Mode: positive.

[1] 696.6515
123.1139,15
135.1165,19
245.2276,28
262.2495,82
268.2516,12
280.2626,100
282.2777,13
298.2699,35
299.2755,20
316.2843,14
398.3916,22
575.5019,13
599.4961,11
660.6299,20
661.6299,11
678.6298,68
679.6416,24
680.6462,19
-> Tentatively the lipid Cer 43:1;O4 (C43H85NO5, [M+H]+). Much of the strong signal is not assigned to this ion. RT = 8.9 min

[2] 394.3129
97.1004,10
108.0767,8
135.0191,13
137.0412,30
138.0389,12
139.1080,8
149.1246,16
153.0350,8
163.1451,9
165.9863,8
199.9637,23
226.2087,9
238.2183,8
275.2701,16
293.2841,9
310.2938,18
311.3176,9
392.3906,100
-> Fragments with one fitting formula: 97.1004 C7H13+. RT = 8.9 min

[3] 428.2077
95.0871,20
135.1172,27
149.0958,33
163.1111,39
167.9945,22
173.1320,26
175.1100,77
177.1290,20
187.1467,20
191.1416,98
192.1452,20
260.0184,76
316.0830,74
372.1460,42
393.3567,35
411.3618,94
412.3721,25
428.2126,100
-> Neutral losses: C4H8 to 372.1460. Fragments with one fitting formula: 135.1172 C10H15+. RT = 8.6 min

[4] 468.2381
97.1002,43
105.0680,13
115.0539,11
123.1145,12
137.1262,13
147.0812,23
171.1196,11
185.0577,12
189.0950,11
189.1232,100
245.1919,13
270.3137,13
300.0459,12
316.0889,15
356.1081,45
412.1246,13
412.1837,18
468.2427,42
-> Tentative composition C27H34NO6+. A better scan would help confirm this. Much of the strong signal is not assigned to this ion. RT = 9.0 min

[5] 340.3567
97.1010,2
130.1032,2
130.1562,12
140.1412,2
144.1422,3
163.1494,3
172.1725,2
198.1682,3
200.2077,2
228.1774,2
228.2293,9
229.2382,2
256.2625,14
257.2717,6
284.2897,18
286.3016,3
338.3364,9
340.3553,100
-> Tentative composition C22H46NO+. A better scan would help confirm this. RT = 8.8 min

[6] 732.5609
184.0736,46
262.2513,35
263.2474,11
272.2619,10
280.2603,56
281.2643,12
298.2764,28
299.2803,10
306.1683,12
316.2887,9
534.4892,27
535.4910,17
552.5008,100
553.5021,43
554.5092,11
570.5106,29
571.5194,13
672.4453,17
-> Neutral losses: C6H10O5 to 570.5106, C6H12O6 to 552.5008. RT = 8.3 min

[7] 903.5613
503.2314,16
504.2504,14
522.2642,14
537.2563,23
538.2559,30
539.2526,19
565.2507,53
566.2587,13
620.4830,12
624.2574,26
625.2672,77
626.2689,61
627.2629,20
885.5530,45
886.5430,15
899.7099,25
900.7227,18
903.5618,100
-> Tentative composition C55H75N4O7+. Estimated probability 0.63. RT = 8.7 min.
Ranked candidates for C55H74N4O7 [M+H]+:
  14% C=Cc1c(C)c2cc3nc(c4c5nc(cc6[nH]c(cc1[nH]2)c(C)c6CC)C(C)=C5C(=O)OC4(O)C(=O)OC)C(CCC(=O)OCC=C(C)CCCC(C)CCCC(C)CCCC(C)C)C3C
  11% C=Cc1c(C)c2cc3nc(c4c5nc(cc6[nH]c(cc1[nH]2)c(C)c6CC)C(C)=C5C1(O)OOC41C(=O)OC)C(CCC(=O)OCC=C(C)CCCC(C)CCCC(C)CCCC(C)C)C3C
  75% not listed
Annotated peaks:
  522.2642: C34H36NO4+
  537.2563: C30H37N2O7+
  625.2672: C35H37N4O7+
  885.5530: C55H73N4O6+
  886.5430: C55H72N3O7+
  903.5618: C55H75N4O7+ (precursor)

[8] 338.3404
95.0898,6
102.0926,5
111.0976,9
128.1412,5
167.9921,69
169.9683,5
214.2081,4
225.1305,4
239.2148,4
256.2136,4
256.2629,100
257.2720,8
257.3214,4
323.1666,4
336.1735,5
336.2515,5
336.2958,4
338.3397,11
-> Tentative composition C22H44NO+. Estimated probability 0.78. RT = 9.0 min.
Annotated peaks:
  102.0926: C5H12NO+
  256.2629: C16H34NO+
  338.3397: C22H44NO+ (precursor)

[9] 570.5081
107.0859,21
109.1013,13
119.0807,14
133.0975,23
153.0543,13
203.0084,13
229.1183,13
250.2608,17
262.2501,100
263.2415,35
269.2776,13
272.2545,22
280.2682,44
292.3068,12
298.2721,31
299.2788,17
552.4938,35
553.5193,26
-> Tentative composition C34H68NO5+. Much of the strong signal is not assigned to this ion. RT = 9.0 min

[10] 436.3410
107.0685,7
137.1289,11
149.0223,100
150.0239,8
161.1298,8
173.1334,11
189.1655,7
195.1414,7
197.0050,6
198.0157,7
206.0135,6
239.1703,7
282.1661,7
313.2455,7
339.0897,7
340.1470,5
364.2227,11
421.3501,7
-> Tentative composition C26H46NO4+. Estimated probability 0.65. RT = 8.5 min.
Annotated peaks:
  149.0223: C8H5O3+
  173.1334: C13H17+

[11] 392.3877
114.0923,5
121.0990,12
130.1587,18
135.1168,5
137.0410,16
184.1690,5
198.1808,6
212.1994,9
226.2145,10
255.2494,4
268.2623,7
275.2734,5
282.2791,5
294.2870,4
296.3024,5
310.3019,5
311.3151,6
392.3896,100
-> Likely N-octyloctadeca-9,12-dienamide, CCCCCC=CCC=CCCCCCCCC(=O)NCCCCCCCC or a close isomer (C26H49NO, [M+H]+). RT = 8.9 min

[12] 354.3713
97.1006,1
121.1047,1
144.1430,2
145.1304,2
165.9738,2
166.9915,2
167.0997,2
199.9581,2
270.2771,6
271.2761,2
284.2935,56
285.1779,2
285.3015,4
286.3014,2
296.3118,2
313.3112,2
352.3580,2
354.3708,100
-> Tentative formulas, best first: C23H48NO+ (score 0.63, explains 46%). Top candidate: [M+H]+ of C23H47NO. Assuming C23H48NO+: fragments: 284.2935 C18H38NO+, 270.2771 C17H36NO+. RT = 8.7 min

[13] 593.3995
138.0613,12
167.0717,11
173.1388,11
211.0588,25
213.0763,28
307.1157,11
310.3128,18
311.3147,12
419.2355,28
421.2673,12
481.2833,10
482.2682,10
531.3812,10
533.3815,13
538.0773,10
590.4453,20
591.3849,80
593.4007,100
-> The ion is C32H58NaO8+. A better scan would help confirm this. RT = 8.8 min

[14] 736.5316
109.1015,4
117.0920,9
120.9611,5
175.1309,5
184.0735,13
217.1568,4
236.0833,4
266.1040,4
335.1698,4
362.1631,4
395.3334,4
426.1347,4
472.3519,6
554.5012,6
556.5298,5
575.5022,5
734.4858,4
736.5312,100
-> Fragments with one fitting formula: 117.0920 C6H13O2+, 109.1015 C8H13+. RT = 8.6 min

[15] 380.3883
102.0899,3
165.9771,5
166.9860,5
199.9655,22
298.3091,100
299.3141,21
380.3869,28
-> C25H50NO+; most likely C25H49NO as [M+H]+. No structure assigned. Estimated probability 0.73. RT = 9.0 min.
Annotated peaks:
  298.3091: C19H40NO+
  380.3869: C25H50NO+ (precursor)

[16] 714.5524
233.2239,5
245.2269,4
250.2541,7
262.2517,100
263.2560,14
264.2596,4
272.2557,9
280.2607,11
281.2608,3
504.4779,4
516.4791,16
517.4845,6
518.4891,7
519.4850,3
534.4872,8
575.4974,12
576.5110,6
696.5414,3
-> Tentatively the lipid HexCer 34:2;O3 (C40H75NO9, [M+H]+). Estimated probability 0.52. RT = 8.7 min.
Annotated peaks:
  250.2541: C17H32N+
  262.2517: C18H32N+
  516.4791: C34H62NO2+
  518.4891: C34H64NO2+
  534.4872: C34H64NO3+

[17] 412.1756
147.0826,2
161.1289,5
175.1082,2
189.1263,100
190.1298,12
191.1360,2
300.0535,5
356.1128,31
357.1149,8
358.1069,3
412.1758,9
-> Reads as metal adduct ion. Estimated probability 0.54. RT = 8.2 min

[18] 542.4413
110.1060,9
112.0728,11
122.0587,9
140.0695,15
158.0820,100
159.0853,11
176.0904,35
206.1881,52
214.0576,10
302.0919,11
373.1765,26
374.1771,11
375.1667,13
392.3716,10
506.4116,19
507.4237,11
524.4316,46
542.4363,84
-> Tentative composition C31H60NO6+. Estimated probability 0.81. RT = 8.6 min.
Annotated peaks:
  122.0587: C7H8NO+
  140.0695: C7H10NO2+
  158.0820: C7H12NO3+
  176.0904: C7H14NO4+
  524.4316: C31H58NO5+
  542.4363: C31H60NO6+ (precursor)

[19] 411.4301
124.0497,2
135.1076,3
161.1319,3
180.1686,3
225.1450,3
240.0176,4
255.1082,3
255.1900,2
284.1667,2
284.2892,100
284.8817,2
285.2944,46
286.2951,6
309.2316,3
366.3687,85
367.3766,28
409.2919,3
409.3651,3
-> The ion is C26H55N2O+. A better scan would help confirm this. Much of the strong signal is not assigned to this ion. RT = 8.8 min

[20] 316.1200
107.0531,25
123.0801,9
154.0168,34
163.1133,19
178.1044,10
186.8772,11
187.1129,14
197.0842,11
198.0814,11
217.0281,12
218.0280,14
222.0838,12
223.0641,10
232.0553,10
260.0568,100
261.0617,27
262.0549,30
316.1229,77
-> Tentatively Bumetrizole, Cc1cc(-n2nc3ccc(Cl)cc3n2)c(O)c(C(C)(C)C)c1 (C17H18ClN3O, [M+H]+). Likely class: Azoles. Estimated probability 0.62. RT = 8.2 min.
Ranked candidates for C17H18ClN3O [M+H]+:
  62% Bumetrizole, Cc1cc(-n2nc3ccc(Cl)cc3n2)c(O)c(C(C)(C)C)c1
  38% not listed
Annotated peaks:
  123.0801: C8H11O+
  154.0168: C6H5ClN3+
  187.1129: C13H15O+
  197.0842: C10H14ClN2+
  223.0641: C11H12ClN2O+
  260.0568: C13H11ClN3O+
  316.1229: C17H19ClN3O+ (precursor)

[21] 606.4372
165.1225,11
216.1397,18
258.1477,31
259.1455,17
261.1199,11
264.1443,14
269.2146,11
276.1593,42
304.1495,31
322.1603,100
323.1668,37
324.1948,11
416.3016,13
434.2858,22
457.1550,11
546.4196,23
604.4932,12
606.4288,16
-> Neutral losses: C2H4O2 to 546.4196. Fragments with one fitting formula: 165.1225 C6H17N2O3+. RT = 8.7 min

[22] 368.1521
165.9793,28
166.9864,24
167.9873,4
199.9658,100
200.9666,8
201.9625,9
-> Tentative composition C19H30NS3+. Much of the strong signal is not assigned to this ion. RT = 8.7 min

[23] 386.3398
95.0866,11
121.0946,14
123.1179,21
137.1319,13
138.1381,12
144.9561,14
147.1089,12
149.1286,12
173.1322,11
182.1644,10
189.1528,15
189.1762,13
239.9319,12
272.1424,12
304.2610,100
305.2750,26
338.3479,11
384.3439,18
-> Fragments with one fitting formula: 173.1322 C13H17+, 123.1179 C9H15+, 95.0866 C7H11+. Tentative formulas, best first: C26H44NO+ (score 0.32, explains 31%). RT = 8.2 min

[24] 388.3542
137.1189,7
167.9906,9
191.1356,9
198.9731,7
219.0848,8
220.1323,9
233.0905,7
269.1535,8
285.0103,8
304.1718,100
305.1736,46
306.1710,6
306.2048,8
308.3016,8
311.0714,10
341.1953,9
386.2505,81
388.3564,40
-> Tentative composition C26H46NO+. A better scan would help confirm this. Much of the strong signal is not assigned to this ion. RT = 8.8 min

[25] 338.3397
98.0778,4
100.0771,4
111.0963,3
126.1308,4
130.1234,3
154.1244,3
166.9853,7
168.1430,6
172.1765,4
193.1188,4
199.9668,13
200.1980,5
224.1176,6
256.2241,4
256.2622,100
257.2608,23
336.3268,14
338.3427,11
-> Likely N-cyclohexylhexadecanamide, CCCCCCCCCCCCCCCC(=O)NC1CCCCC1 or a close isomer (C22H43NO, [M+H]+). A better scan would help confirm this. Estimated probability 0.70. RT = 8.3 min.
Ranked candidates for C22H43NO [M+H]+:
  70% N-cyclohexylhexadecanamide, CCCCCCCCCCCCCCCC(=O)NC1CCCCC1
  30% not listed
Annotated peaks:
  256.2622: C16H34NO+
  338.3427: C22H44NO+ (precursor)

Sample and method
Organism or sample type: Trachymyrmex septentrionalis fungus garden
Instrument: maXis
Material: fungus garden
Extract: dichloromethane-methanol 2:1
Latitude and longitude as deposited: 33.08 N, 81.77 W
Method: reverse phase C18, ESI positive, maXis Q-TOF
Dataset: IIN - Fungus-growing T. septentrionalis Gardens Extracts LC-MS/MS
Tags: Trachymyrmex septentrionalis, Fungus-growing ants
MassIVE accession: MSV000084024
